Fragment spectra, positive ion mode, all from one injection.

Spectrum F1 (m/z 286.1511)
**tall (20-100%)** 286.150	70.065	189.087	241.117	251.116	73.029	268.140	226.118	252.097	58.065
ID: Precursor loses H2O to 268.140. Low-mass fragments fit 73.029 C3H5O2+, 70.065 C4H8N+, 58.065 C3H8N+. Often a marker: 70.065 (proline immonium); isomers are possible. No confident formula. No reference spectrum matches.

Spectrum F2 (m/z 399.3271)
**tall (20-100%)** 81.070 [C6H9+]	119.085 [C9H11+]	121.092	303.233 [C20H31O2+ loss of C7H12]	143.086 [C11H11+]	287.122	356.166	95.049 [C6H7O+]	254.122	199.148 [C15H19+]
ID: Ion formula probably C27H43O2+. Likely class: Steroids and steroid derivatives.
Structure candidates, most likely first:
- 0.30 Calcitriol, C=C1C(=CC=C2CCCC3(C)C2CCC3C(C)CCCC(C)(C)O)CC(O)CC1O as [M+H-H2O]+
- 0.12 Secalciferol, C=C1CCC(O)CC1=CC=C1CCCC2(C)C1CCC2C(C)CCC(O)C(C)(C)O as [M+H-H2O]+
- 0.05 Tacalcitol, C=C1C(=CC=C2CCCC3(C)C2CCC3C(C)CCC(O)C(C)C)CC(O)CC1O as [M+H-H2O]+
- 0.04 9,10-seco-5,7,10(19),22-cholestatetraene-1,3-diol, C=C1C(=CC=C2CCCC3(C)C2CCC3C(C)C=CCC(C)C)CC(O)CC1O as [M+H]+
- 0.49 other

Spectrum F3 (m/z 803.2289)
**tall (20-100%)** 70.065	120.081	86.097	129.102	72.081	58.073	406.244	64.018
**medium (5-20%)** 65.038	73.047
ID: Low-mass fragments fit 129.102 C6H13N2O+, 120.081 C8H10N+, 86.097 C5H12N+, 72.081 C4H10N+, 70.065 C4H8N+, 65.038 C5H5+, 64.018 C4H2N+. Often a marker: 120.081 (phenylalanine immonium), 86.097 (leucine or isoleucine immonium), 70.065 (proline immonium); isomers are possible. No confident formula. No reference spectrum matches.

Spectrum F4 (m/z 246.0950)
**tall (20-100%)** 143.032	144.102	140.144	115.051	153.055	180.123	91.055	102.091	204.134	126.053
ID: Low-mass fragments fit 144.102 C7H14NO2+, 115.051 C4H7N2O2+, 102.091 C5H12NO+, 91.055 C7H7+. Often a marker: 91.055 (benzyl or tropylium); isomers are possible. No confident formula. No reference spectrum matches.

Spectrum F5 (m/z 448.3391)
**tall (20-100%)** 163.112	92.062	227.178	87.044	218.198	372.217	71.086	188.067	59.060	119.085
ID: Low-mass fragments fit 163.112 C11H15O+, 119.085 C9H11+, 87.044 C4H7O2+, 71.086 C5H11+, 59.060 C2H7N2+. No confident formula. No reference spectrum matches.

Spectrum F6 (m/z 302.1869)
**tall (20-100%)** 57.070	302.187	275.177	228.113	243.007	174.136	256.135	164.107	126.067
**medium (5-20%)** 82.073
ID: Low-mass fragments fit 57.070 C4H9+. No confident formula. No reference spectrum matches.

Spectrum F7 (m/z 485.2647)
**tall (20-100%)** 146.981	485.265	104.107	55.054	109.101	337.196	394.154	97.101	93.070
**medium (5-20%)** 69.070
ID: Low-mass fragments fit 109.101 C8H13+, 104.107 C5H14NO+, 97.101 C7H13+, 93.070 C7H9+, 69.070 C5H9+, 55.054 C4H7+. Often a marker: 104.107 (choline); isomers are possible. No confident formula. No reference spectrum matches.

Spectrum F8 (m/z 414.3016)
**tall (20-100%)** 158.082 [C7H12NO3+]	213.165 [C16H21+]	135.116 [C10H15+]	187.148 [C14H19+]	95.085 [C7H11+]	185.132 [C14H17+]	80.975	161.097 [C11H13O+]	91.057	339.267 [C24H35O+ loss of C2H5NO2]
ID: Ion formula probably C26H40NO3+.
Structure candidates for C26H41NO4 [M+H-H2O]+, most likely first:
- 0.16 CC(CCC(=O)NCC(=O)O)C1CCC2C3CC=C4CC(O)CCC4(C)C3CCC12C
- 0.84 other

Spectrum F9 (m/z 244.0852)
**tall (20-100%)** 164.128 [C7H18NO3+ loss of SO3]
**medium (5-20%)** 244.086 [C7H18NO6S+ precursor]	58.065 [C3H8N+]	72.044 [C3H6NO+]	229.197
**short (0-5%)** 84.044 [C4H6NO+]	113.071	120.102
ID: Ion formula probably C7H18NO6S+.

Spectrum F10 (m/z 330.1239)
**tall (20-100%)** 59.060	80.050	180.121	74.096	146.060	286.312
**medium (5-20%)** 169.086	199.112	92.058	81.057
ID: Low-mass fragments fit 80.050 C5H6N+, 74.096 C4H12N+, 59.060 C2H7N2+. Ranked ion formulas (unconfirmed): C12H20N5O4S+ 0.13. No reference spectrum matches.

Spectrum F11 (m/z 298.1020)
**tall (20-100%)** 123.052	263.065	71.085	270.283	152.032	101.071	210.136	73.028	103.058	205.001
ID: Precursor loses H2O + NH3 to 263.065. Low-mass fragments fit 101.071 C4H9N2O+, 73.028 C3H5O2+, 71.085 C5H11+. No confident formula. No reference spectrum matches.

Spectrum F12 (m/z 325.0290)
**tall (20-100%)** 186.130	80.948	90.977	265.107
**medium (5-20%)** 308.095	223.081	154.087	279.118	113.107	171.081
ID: Low-mass fragments fit 113.107 C6H13N2+. No confident formula. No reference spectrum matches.

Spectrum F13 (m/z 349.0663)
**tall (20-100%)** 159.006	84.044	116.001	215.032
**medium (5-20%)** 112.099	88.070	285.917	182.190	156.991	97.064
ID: Low-mass fragments fit 84.044 C4H6NO+. Often a marker: 84.044 (glutamate or glutamine fragment); isomers are possible. No confident formula. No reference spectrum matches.

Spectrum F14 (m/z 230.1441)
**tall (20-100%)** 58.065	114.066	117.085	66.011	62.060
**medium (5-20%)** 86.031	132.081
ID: No confident formula. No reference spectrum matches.

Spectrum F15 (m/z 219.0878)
**tall (20-100%)** 177.077 [C8H9N4O+ loss of C2H2O]
**medium (5-20%)** 160.050 [C8H6N3O+ loss of C2H5NO]	219.088 [C10H11N4O2+ precursor]	190.073	114.980	201.180	141.001	132.044 [C8H6NO+ loss of C2H5N3O]	201.076 [C10H9N4O+ loss of H2O]	137.060 [C8H9O2+ loss of C2H2N4]
ID: [M+H]+ of C10H10N4O2; best candidate, uncertain: N'-(4-oxo-3H-phthalazin-1-yl)acetohydrazide, CC(=O)NNc1n[nH]c(=O)c2ccccc12. Likely class: Diazanaphthalenes.
Structure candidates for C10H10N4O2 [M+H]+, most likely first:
- 0.64 N'-(4-oxo-3H-phthalazin-1-yl)acetohydrazide, CC(=O)NNc1n[nH]c(=O)c2ccccc12
- 0.36 other

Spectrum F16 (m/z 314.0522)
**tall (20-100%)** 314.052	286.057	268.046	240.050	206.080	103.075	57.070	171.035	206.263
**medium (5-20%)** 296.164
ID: Precursor loses CO to 286.057, CH2O2 to 268.046, C2H2O3 to 240.050. Low-mass fragments fit 103.075 C5H11O2+, 57.070 C4H9+. Ranked ion formulas (unconfirmed): C13H16NO4S2+ 0.21. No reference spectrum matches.

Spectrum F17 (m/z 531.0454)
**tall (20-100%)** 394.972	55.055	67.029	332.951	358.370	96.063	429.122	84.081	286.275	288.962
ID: Low-mass fragments fit 84.081 C5H10N+, 67.029 C3H3N2+, 55.055 C4H7+. Often a marker: 84.081 (lysine or pipecolate immonium); isomers are possible. No confident formula. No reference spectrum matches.

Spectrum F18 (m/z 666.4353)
**tall (20-100%)** 184.073 [C5H15NO4P+]
**medium (5-20%)** 86.096 [C5H12N+]
**short (0-5%)** 125.000 [C2H6O4P+]	60.081
ID: A weak lead: PC 25:1;O2, C33H64NO10P, [M+H]+.

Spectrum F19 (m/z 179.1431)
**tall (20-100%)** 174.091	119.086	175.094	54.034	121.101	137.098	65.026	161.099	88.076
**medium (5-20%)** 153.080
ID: Ion formula probably C12H19O+.

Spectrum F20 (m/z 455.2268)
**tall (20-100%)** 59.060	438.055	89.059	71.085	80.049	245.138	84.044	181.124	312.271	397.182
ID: Ion formula probably C21H36NaO9+. This spectrum alone may not be enough to confirm it.

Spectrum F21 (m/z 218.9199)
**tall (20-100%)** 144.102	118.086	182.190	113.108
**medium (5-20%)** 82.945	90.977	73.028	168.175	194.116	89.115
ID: No confident formula. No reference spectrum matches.

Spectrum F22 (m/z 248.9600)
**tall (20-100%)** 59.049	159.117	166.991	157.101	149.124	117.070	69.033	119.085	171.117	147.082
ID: No confident formula. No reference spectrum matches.

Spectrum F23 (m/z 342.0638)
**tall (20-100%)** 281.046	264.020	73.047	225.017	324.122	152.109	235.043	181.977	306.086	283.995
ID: Precursor loses HCl to 306.086. No confident formula. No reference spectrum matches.

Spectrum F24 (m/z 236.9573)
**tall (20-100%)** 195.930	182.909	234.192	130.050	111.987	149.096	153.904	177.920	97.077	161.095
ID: No confident formula. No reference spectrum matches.

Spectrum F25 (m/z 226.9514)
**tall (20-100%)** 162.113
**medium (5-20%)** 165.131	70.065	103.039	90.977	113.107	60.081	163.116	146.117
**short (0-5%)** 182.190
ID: No confident formula. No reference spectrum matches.

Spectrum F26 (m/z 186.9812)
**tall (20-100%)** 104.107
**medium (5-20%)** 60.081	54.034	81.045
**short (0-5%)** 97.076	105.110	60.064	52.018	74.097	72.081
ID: No confident formula. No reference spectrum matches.

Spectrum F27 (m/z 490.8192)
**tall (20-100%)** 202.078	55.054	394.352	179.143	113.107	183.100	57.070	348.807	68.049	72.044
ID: Low-mass fragments fit 113.107 C6H13N2+, 72.044 C3H6NO+, 68.049 C4H6N+, 57.070 C4H9+, 55.054 C4H7+. No confident formula. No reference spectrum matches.

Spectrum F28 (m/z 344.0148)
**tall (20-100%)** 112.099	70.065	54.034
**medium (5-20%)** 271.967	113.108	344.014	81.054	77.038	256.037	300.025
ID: Precursor loses CO2 to 300.025. Low-mass fragments fit 113.108 C6H13N2+, 77.038 C6H5+, 70.065 C4H8N+, 54.034 C3H4N+. Often a marker: 70.065 (proline immonium); isomers are possible. No confident formula. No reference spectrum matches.

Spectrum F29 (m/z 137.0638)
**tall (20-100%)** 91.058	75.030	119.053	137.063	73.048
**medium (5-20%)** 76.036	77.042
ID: Precursor loses H2O to 119.053, CH2O2 to 91.058, CH2O2 + H2O to 73.048. No confident formula. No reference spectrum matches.

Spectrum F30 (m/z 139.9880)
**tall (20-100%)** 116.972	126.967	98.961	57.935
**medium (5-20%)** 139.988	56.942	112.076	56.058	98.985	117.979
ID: Reads as inorganic or metal-containing ion.

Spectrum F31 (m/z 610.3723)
**tall (20-100%)** 184.073 [C5H15NO4P+]	86.096 [C5H12N+]	104.107 [C5H14NO+]	73.047
**medium (5-20%)** 125.000 [C2H6O4P+]	71.073	98.984 [H4O4P+]	100.954
**short (0-5%)** 285.009	88.112
ID: A weak lead: PC 21:1;O2, C29H56NO10P, [M+H]+.

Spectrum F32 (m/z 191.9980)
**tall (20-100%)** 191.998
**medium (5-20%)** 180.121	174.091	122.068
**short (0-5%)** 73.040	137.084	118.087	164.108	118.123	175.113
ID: No confident formula. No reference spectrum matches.

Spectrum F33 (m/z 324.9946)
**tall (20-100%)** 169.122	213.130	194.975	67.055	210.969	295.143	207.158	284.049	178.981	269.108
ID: Low-mass fragments fit 67.055 C5H7+. No confident formula. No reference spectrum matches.

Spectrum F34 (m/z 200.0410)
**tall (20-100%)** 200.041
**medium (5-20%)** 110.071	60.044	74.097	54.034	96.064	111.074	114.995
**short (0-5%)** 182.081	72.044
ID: Low-mass fragments fit 54.034 C3H4N+. No confident formula. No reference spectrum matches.
